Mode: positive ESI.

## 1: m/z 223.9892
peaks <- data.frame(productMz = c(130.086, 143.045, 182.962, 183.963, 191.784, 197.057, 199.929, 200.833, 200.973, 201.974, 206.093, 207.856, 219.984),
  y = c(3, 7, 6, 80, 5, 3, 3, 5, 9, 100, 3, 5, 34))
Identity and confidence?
Likely inorganic or metal-containing ion. Confidence 0.65. RT = 0.9 min

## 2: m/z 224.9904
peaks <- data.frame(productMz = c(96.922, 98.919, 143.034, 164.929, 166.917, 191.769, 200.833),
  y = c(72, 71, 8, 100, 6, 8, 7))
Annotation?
Likely inorganic or metal-containing ion. Confidence 0.65. RT = 0.9 min

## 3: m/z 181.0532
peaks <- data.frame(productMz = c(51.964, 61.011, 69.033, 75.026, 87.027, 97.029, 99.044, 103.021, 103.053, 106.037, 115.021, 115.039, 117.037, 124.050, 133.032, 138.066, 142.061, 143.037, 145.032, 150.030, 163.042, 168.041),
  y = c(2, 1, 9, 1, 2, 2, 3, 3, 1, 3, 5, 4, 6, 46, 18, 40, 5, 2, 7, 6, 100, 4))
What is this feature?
Tentative composition C6H13O4S+. Confidence 0.61. RT = 1.0 min.
Ranked candidates for C6H12O4S [M+H]+: 3,4,5-trihydroxy-1-methylsulfanylpentan-2-one, CSCC(=O)C(O)C(O)CO, p=10%; not listed, p=90%
Assigned peaks: 69.033 = C4H5O+; 115.021 = C5H7OS+ loss of CH6O3; 117.037 = C5H9OS+ loss of CH2O2 + H2O; 133.032 = C5H9O2S+ loss of CH4O2; 145.032 = C6H9O2S+ loss of 2 H2O; 163.042 = C6H11O3S+ loss of H2O

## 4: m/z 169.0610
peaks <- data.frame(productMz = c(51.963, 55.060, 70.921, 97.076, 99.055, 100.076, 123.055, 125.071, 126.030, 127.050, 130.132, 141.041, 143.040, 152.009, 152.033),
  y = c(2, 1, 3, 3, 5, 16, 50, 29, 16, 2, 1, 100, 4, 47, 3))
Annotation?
Tentative composition C7H9N2O3+. This ion alone may not settle the call. RT = 1.0 min

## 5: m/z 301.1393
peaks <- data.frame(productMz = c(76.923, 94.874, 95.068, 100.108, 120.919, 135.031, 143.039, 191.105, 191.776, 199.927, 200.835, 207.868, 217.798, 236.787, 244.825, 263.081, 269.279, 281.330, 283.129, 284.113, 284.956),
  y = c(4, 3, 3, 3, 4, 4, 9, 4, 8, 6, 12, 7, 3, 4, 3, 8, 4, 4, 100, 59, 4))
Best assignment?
C13H21N2O6+; most likely C13H20N2O6 as [M+H]+. No structure assigned. This scan alone may not settle the call. Confidence 0.71. RT = 1.5 min.
Ranked candidates for C13H20N2O6 [M+H]+: Actinobolin, CC(N)C(=O)NC1C(C)OC(=O)C2=C(O)CC(O)C(O)C21, p=27%; not listed, p=73%
Assigned peaks: 283.129 = C13H19N2O5+ loss of H2O; 284.113 = C13H18NO6+ loss of NH3

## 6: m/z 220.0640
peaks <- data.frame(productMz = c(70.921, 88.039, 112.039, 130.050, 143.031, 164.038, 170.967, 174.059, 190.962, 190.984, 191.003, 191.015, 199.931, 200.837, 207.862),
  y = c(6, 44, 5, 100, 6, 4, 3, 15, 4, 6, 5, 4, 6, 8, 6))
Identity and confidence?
Tentative composition C8H14NO4S+. Confidence 0.65. RT = 1.8 min.
Ranked candidates for C8H13NO4S [M+H]+: N-acetyl-S-(1Z)-propenyl-cysteine-sulfoxide, CC=CS(=O)CC(NC(C)=O)C(=O)O, p=11%; N-acetylalliin, C=CCS(=O)CC(NC(C)=O)C(=O)O, p=5%; not listed, p=84%
Assigned peaks: 88.039 = C3H6NO2+; 112.039 = C5H6NO2+; 130.050 = C5H8NO3+ loss of C3H6OS; 174.059 = C7H12NO2S+ loss of CH2O2

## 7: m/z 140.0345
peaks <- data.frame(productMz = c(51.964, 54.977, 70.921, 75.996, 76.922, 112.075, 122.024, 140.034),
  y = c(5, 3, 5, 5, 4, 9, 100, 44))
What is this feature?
Tentative composition C6H6NO3+. Confidence 0.64. RT = 1.9 min.
Ranked candidates for C6H5NO3 [M+H]+: 6-hydroxynicotinate, O=C(O)c1ccc(=O)[nH]c1, p=26%; not listed, p=74%
Assigned peaks: 122.024 = C6H4NO2+ loss of H2O; 140.034 = C6H6NO3+ precursor

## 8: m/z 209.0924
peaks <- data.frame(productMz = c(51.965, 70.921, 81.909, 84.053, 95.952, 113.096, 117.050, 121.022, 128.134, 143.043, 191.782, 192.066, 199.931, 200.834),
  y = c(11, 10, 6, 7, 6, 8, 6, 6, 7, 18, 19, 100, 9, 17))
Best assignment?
C10H13N2O3+; most likely C10H12N2O3 as [M+H]+. No structure assigned. This scan alone may not settle the call. Confidence 0.71. RT = 2.1 min.
Assigned peaks: 113.096 = C7H13O+ loss of C3N2O2; 192.066 = C10H10NO3+ loss of NH3

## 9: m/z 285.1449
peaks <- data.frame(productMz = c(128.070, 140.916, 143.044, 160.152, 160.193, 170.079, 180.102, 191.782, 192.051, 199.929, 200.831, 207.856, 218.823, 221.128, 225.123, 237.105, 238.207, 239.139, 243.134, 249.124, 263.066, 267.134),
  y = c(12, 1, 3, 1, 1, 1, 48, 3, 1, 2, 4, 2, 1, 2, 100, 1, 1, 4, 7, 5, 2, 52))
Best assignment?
C13H21N2O5+; most likely C13H20N2O5 as [M+H]+. No structure assigned. Likely class: Carboxylic acids and derivatives. Confidence 0.87. RT = 2.1 min.
Assigned peaks: 128.070 = C6H10NO2+; 180.102 = C10H14NO2+; 225.123 = C11H17N2O3+ loss of C2H4O2; 239.139 = C12H19N2O3+ loss of CH2O2; 243.134 = C11H19N2O4+ loss of C2H2O; 267.134 = C13H19N2O4+ loss of H2O

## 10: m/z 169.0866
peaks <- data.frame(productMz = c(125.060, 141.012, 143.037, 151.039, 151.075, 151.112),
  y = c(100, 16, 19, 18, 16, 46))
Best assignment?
Neutral losses: H2O to 151.075. RT = 2.6 min

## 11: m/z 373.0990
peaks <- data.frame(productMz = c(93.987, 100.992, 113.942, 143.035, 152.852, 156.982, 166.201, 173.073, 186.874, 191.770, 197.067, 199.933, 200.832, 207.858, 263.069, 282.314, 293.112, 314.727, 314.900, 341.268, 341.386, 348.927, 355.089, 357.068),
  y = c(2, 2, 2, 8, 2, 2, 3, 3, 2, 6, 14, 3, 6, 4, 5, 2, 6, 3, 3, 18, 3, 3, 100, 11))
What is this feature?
Neutral losses: H2O to 355.089, C6H8O6 to 197.067. Tentative formulas, best first: C13H17N4O9+, score 0.21. RT = 3.0 min

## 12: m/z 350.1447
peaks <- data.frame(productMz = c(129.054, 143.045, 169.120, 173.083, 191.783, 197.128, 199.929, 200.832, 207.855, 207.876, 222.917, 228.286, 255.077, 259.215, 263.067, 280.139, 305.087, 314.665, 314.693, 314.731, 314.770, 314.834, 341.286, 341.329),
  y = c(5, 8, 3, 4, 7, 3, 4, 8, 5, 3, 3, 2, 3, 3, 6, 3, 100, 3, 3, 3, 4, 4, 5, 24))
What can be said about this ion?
Neutral losses: C2H7N to 305.087. RT = 3.2 min

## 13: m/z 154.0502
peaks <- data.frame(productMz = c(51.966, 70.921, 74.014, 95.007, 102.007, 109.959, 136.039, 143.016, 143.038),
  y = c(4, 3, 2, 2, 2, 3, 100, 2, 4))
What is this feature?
Tentative composition C7H8NO3+. Confidence 0.78. RT = 3.3 min.
Ranked candidates for C7H7NO3 [M+H]+: 4-aminosalicylic acid, Nc1ccc(C(=O)O)c(O)c1, p=15%; not listed, p=85%
Assigned peaks: 136.039 = C7H6NO2+ loss of H2O

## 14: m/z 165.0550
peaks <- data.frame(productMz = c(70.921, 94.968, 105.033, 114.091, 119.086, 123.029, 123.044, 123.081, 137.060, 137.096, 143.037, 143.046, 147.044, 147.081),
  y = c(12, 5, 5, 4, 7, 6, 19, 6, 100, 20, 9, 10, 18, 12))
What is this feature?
Tentative composition C9H9O3+. This scan alone may not settle the call. Confidence 0.67. RT = 4.3 min.
Assigned peaks: 105.033 = C7H5O+ loss of C2H4O2; 123.044 = C7H7O2+ loss of C2H2O; 137.060 = C8H9O2+ loss of CO; 147.044 = C9H7O2+ loss of H2O

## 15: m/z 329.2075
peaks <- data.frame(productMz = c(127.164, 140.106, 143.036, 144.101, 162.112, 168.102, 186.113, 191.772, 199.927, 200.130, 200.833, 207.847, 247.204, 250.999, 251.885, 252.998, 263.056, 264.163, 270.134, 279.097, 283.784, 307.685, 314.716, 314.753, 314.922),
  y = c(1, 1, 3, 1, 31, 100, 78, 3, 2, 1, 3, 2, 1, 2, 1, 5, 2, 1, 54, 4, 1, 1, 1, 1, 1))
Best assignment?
Tentative composition C16H29N2O5+. Confidence 0.79. RT = 4.6 min.
Ranked candidates for C16H28N2O5 [M+H]+: C[N+](C)(C)CC(CC(=O)[O-])OC(=O)CCC(=O)N1CCCCC1 (in silico), p=14%; not listed, p=86%
Assigned peaks: 162.112 = C7H16NO3+; 168.102 = C9H14NO2+; 186.113 = C9H16NO3+

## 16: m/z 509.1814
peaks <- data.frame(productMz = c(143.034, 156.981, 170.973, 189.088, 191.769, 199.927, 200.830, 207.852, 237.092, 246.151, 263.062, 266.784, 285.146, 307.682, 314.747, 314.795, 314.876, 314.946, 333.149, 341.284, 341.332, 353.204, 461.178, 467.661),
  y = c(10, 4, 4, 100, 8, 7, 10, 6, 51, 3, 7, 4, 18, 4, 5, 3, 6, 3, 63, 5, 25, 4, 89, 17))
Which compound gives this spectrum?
Neutral losses: CH4S to 461.178, C6H8O6 to 333.149. RT = 4.7 min

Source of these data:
Mass spectrometer: LTQ Orbitrap
Run type: pooled QC
Method: positive ionization, DDA, LTQ Orbitrap
Title: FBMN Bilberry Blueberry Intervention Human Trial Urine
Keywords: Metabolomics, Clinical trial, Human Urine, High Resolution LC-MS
